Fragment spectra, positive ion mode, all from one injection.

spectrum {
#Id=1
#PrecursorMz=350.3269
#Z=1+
54.2076, Intensität 5;
89.0598, Intensität 83;
100.4644, Intensität 6;
133.0858, Intensität 19;
151.0965, Intensität 100 "C6H15O4+"
}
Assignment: [M+NH4]+ of C19H40O4; a weak lead is 2-[2-(2-tridecoxyethoxy)ethoxy]ethanol, CCCCCCCCCCCCCOCCOCCOCCO or something close to it. Likely class: Organooxygen compounds. Retention time: 6.0 min.
Chance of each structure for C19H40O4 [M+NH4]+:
2-[2-(2-tridecoxyethoxy)ethoxy]ethanol, CCCCCCCCCCCCCOCCOCCOCCO, p=0.50
2-[2-(2-tridecan-2-yloxyethoxy)ethoxy]ethanol, CCCCCCCCCCCC(C)OCCOCCOCCO, p=0.09
none of these, p=0.41

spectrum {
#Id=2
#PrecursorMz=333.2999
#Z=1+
89.0598, Intensität 100;
118.0182, Intensität 6;
133.0857, Intensität 8;
151.0965, Intensität 54 "C6H15O4+";
159.2096, Intensität 6
}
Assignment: Ion C19H41O4+, likely [M+H]+ of C19H40O4; structure open. Retention time: 6.0 min.
Chance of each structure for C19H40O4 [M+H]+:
2-[2-(2-tridecoxyethoxy)ethoxy]ethanol, CCCCCCCCCCCCCOCCOCCOCCO, p=0.43
2-[2-(2-tridecan-2-yloxyethoxy)ethoxy]ethanol, CCCCCCCCCCCC(C)OCCOCCOCCO, p=0.13
2-[2-[2-(11-methyldodecoxy)ethoxy]ethoxy]ethanol, CC(C)CCCCCCCCCCOCCOCCOCCO, p=0.06
2-[2-(2-tridecan-6-yloxyethoxy)ethoxy]ethanol, CCCCCCCC(CCCCC)OCCOCCOCCO, p=0.06
2-[2-(2-tridecan-5-yloxyethoxy)ethoxy]ethanol, CCCCCCCCC(CCCC)OCCOCCOCCO, p=0.05
none of these, p=0.27

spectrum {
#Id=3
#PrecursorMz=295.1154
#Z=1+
63.0248, Intensität 5;
90.9766, Intensität 7;
109.1013, Intensität 7 "C8H13+";
123.0418, Intensität 15 "C5H8NaO2+";
207.0984, Intensität 7 "C10H16NaO3+ (loss of C3H4O3)";
214.0724, Intensität 7;
237.1094, Intensität 23 "C11H18NaO4+ (loss of C2H2O2)";
295.1155, Intensität 100 "precursor"
}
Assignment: Ion formula probably C13H20NaO6+. A better scan would help confirm this. Retention time: 6.3 min.

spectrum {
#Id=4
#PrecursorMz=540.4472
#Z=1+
69.8928, Intensität 5;
89.0598, Intensität 100;
133.0858, Intensität 68;
177.1125, Intensität 14;
193.8833, Intensität 5;
304.8308, Intensität 5;
308.0485, Intensität 6;
327.2021, Intensität 25 "C14H31O8+";
335.3091, Intensität 5;
368.7034, Intensität 6
}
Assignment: [M+NH4]+ of C28H58O8; a weak lead is CCCCCCCCCCCCCCOCCOCCOCCOCCOCCOCCOCCO or something close to it. Likely class: Organooxygen compounds. Retention time: 6.3 min.
Chance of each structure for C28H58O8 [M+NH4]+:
CCCCCCCCCCCCCCOCCOCCOCCOCCOCCOCCOCCO, p=0.59
none of these, p=0.41

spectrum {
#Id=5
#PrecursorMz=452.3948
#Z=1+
85.1016, Intensität 3;
89.0597, Intensität 100;
133.0858, Intensität 70;
151.0967, Intensität 4 "C6H15O4+";
177.1127, Intensität 7;
195.1233, Intensität 4 "C8H19O5+";
239.1243, Intensität 3;
239.1488, Intensität 67 "C10H23O6+"
}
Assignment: Likely CCCCCCCCCCCCCCOCCOCCOCCOCCOCCO or a close isomer (C24H50O6, [M+NH4]+). Retention time: 6.3 min.
Chance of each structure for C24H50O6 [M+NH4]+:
CCCCCCCCCCCCCCOCCOCCOCCOCCOCCO, p=0.74
none of these, p=0.26

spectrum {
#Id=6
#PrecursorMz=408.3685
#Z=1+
89.0597, Intensität 100;
107.0705, Intensität 7 "C4H11O3+";
133.0860, Intensität 45;
151.0968, Intensität 8 "C6H15O4+";
177.1126, Intensität 9;
195.1228, Intensität 96 "C8H19O5+";
382.1197, Intensität 3
}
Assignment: [M+NH4]+ of C22H46O5; a weak lead is 2-[2-[2-(2-tetradecoxyethoxy)ethoxy]ethoxy]ethanol, CCCCCCCCCCCCCCOCCOCCOCCOCCO or something close to it. Retention time: 6.3 min.
Chance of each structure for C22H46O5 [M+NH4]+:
2-[2-[2-(2-tetradecoxyethoxy)ethoxy]ethoxy]ethanol, CCCCCCCCCCCCCCOCCOCCOCCOCCO, p=0.65
none of these, p=0.35

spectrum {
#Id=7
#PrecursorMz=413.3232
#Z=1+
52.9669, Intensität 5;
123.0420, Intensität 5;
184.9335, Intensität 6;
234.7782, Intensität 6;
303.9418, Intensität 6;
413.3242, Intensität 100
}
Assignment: Ion formula C22H46NaO5+; adduct and structure open. Another ion of the same compound would help confirm this. Retention time: 6.3 min.

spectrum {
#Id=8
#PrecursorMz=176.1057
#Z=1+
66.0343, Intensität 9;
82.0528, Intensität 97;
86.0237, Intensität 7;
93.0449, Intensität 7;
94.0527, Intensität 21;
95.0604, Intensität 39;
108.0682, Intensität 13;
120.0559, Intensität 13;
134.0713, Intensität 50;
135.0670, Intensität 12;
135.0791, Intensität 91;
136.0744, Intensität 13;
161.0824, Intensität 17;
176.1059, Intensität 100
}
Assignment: Small ions: 161.0824 C8H9N4+, 135.0670 C6H7N4+, 134.0713 C7H8N3+, 120.0559 C6H6N3+, 66.0343 C4H4N+. No formula scored well. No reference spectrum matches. Retention time: 10.0 min.

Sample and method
Source: Homo sapiens
Mass spectrometer: Q Exactive
Material: plasma
Clinical group: osteoarthritis
Study: 05122022 Osteoarthritis plasma
